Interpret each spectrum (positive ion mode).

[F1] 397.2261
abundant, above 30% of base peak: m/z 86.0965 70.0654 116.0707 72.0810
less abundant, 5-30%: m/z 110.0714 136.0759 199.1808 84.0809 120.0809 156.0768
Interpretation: By mass alone: 120.0809 C8H10N+, 116.0707 C5H10NO2+, 86.0965 C5H12N+, 84.0809 C5H10N+, 72.0810 C4H10N+, 70.0654 C4H8N+. Observed at 2.1 min.

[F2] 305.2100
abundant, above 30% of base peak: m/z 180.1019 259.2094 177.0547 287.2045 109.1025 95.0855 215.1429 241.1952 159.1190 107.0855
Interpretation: Precursor loses CH2O2 + H2O to 241.1952. By mass alone: 107.0855 C8H11+, 95.0855 C7H11+. Observed at 3.3 min.

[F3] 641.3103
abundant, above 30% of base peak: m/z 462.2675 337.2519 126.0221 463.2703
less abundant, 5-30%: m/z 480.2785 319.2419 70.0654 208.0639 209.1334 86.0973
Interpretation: By mass alone: 86.0973 C5H12N+, 70.0654 C4H8N+. Observed at 3.0 min.

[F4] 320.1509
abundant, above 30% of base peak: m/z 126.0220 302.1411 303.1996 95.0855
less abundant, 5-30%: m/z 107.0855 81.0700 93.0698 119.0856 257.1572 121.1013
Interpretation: Precursor loses H2O to 302.1411. By mass alone: 121.1013 C9H13+, 119.0856 C9H11+, 107.0855 C8H11+, 95.0855 C7H11+, 93.0698 C7H9+, 81.0700 C6H9+. Observed at 3.0 min.

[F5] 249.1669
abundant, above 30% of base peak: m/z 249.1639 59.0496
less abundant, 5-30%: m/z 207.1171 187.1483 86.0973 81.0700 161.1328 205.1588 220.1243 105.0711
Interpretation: By mass alone: 161.1328 C12H17+, 81.0700 C6H9+. Observed at 2.5 min.

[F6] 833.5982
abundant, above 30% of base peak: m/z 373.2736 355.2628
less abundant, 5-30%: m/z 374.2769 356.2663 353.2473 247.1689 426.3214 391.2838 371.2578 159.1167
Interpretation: By mass alone: 159.1167 C12H15+. Observed at 4.3 min.

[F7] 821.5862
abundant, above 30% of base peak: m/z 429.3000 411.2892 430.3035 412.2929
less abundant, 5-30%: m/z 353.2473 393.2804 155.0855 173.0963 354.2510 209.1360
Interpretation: By mass alone: 155.0855 C12H11+. Observed at 5.2 min.

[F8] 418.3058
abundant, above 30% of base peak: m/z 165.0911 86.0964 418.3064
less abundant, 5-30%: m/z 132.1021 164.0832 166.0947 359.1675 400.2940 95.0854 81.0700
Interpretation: Precursor loses H2O to 400.2940. Formula candidates: C24H40N3O3+, score 0.82. The first would be C24H39N3O3 as [M+H]+. If C24H40N3O3+: assigned ions: 400.2940 C24H38N3O2+, 165.0911 C10H13O2+, 132.1021 C6H14NO2+, 95.0854 C7H11+, 86.0964 C5H12N+, 81.0700 C6H9+. Observed at 5.7 min.

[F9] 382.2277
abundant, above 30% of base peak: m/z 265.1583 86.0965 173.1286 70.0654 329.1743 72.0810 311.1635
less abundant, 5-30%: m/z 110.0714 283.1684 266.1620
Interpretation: By mass alone: 86.0965 C5H12N+, 72.0810 C4H10N+, 70.0654 C4H8N+. Observed at 1.9 min.

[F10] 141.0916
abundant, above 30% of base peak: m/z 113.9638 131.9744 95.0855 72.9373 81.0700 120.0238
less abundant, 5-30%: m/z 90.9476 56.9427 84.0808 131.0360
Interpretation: Precursor loses CH2O2 to 95.0855, C2H4O2 to 81.0700. By mass alone: 95.0855 C7H11+, 84.0808 C5H10N+, 81.0700 C6H9+. Observed at 1.9 min.

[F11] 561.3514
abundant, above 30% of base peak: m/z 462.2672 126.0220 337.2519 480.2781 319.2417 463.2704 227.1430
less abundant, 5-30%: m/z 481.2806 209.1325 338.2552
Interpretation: Ion C28H53N2O7S+, likely [M+NH4]+ of C28H49NO7S; structure open. Observed at 3.5 min.
Annotated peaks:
- 126.0220 C2H8NO3S+
- 227.1430 C16H19O+
- 319.2417 C16H35N2O2S+
- 337.2519 C16H37N2O3S+
- 462.2672 C26H40NO4S+ (C2H13NO3 lost)
- 480.2781 C26H42NO5S+ (C2H11NO2 lost)

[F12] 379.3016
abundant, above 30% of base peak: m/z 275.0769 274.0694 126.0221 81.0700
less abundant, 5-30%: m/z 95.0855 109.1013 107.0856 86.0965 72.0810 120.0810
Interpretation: By mass alone: 120.0810 C8H10N+, 109.1013 C8H13+, 107.0856 C8H11+, 95.0855 C7H11+, 86.0965 C5H12N+, 81.0700 C6H9+, 72.0810 C4H10N+. Observed at 2.9 min.

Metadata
Organism or sample type: Mus musculus
Acquired on: Q-Exactive
Study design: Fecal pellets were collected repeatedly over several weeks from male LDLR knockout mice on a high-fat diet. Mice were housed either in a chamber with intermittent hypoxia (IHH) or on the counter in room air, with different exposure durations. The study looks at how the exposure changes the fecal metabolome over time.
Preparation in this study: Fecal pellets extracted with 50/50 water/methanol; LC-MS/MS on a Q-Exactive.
Dose: 4 weeks
Genotype: LDLR knockout
Cage: 9
Extract: 50/50 water/methanol
Setting: In chamber
Time: collection 6
Medium: high-fat diet
Treatment: intermittent hypoxia (IHH)
Material: feces
Latitude and longitude as deposited: 32.84 N, 117.26 W
Study: Mouse Fecal Metabolites
